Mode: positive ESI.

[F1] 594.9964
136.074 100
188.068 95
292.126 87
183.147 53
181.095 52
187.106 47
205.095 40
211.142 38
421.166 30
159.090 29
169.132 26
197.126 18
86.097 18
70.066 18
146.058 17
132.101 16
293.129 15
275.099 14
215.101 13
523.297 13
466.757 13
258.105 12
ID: Small ions: 86.097 C5H12N+, 70.066 C4H8N+. Retention time: 4.8 min.

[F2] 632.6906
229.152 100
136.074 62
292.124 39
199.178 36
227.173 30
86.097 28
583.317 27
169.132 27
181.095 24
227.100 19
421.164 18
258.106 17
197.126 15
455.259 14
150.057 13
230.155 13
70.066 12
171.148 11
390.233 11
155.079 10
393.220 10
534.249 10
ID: Small ions: 86.097 C5H12N+, 70.066 C4H8N+. Retention time: 4.8 min.

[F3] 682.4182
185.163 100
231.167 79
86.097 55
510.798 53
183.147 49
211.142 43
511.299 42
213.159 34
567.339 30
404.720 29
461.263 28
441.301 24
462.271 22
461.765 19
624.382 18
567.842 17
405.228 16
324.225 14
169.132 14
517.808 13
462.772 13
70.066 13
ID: Small ions: 86.097 C5H12N+, 70.066 C4H8N+. Retention time: 4.9 min.

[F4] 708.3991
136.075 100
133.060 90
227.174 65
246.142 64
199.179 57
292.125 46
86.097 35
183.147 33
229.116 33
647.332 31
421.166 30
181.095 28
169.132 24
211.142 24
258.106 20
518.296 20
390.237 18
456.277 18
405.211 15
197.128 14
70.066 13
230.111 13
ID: Small ions: 86.097 C5H12N+, 70.066 C4H8N+. Retention time: 4.9 min.

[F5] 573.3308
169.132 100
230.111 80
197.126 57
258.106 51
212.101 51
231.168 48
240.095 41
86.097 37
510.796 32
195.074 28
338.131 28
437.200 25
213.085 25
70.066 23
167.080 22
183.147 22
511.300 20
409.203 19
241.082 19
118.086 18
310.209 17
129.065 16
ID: Small ions: 118.086 C5H12NO2+, 86.097 C5H12N+, 70.066 C4H8N+. Retention time: 4.9 min.

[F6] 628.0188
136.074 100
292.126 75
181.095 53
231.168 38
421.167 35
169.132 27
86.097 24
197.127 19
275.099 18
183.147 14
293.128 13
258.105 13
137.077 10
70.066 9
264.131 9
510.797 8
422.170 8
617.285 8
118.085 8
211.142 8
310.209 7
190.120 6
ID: Small ions: 118.085 C5H12NO2+, 86.097 C5H12N+, 70.066 C4H8N+. Retention time: 4.9 min.

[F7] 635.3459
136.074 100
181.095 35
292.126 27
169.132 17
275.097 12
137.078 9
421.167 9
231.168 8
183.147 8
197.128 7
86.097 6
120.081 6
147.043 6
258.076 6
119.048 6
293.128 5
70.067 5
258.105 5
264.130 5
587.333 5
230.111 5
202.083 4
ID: Small ions: 86.097 C5H12N+, 70.067 C4H8N+. Retention time: 4.9 min.

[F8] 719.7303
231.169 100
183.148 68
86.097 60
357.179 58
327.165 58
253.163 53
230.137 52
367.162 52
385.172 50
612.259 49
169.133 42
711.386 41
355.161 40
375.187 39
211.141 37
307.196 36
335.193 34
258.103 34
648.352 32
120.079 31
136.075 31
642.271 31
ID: Small ions: 86.097 C5H12N+. Retention time: 5.0 min.

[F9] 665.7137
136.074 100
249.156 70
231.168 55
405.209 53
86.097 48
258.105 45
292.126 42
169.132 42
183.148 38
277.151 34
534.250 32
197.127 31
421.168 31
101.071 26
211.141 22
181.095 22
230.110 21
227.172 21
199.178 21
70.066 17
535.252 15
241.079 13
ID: Small ions: 101.071 C4H9N2O+, 86.097 C5H12N+, 70.066 C4H8N+. Retention time: 5.0 min.

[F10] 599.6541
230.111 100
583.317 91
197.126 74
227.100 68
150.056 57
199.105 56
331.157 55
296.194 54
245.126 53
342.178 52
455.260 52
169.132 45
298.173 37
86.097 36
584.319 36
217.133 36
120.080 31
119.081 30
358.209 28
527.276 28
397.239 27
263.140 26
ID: Small ions: 86.097 C5H12N+. Retention time: 5.0 min.

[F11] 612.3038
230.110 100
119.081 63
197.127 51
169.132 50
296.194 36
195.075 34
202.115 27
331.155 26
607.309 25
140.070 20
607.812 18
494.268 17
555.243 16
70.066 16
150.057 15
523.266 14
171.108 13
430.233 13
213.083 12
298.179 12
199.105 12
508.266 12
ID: Small ions: 70.066 C4H8N+. Retention time: 5.0 min.

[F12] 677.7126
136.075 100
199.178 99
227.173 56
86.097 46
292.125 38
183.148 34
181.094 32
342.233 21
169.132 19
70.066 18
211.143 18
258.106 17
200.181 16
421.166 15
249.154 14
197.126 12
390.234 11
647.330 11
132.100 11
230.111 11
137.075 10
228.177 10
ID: Small ions: 86.097 C5H12N+, 70.066 C4H8N+. Retention time: 5.0 min.

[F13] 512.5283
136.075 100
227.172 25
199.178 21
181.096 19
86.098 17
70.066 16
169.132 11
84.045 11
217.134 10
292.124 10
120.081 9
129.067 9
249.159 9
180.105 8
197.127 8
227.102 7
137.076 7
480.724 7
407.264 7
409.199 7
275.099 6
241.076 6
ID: Small ions: 86.098 C5H12N+, 84.045 C4H6NO+, 70.066 C4H8N+. Retention time: 5.1 min.

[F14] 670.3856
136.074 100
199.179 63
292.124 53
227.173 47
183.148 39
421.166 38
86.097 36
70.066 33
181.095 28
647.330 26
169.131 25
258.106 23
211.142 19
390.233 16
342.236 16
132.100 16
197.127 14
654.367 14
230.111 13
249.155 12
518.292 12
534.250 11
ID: Small ions: 86.097 C5H12N+, 70.066 C4H8N+. Retention time: 5.1 min.

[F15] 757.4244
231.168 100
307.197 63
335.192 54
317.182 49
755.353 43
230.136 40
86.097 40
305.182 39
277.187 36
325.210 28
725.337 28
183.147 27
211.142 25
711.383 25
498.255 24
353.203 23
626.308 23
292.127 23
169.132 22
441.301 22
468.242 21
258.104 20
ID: Losses from the precursor: C2H6O to 711.383. Small ions: 86.097 C5H12N+. Retention time: 5.1 min.

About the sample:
Source given for the study: food metagenome
Mass spectrometer: maXis
Preparation in this study: Ethanol extraction of food samples; C18 reversed-phase UHPLC, Bruker maXis Impact QTOF, positive-mode data-dependent LC-MS/MS.
Food description: herbed goat cheese
Extract: ethanol
Material: Cheese_goat_soft_not_bloomy
Method: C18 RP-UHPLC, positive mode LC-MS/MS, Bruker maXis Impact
Dataset: GFOP - Food - Plate22 grain complex
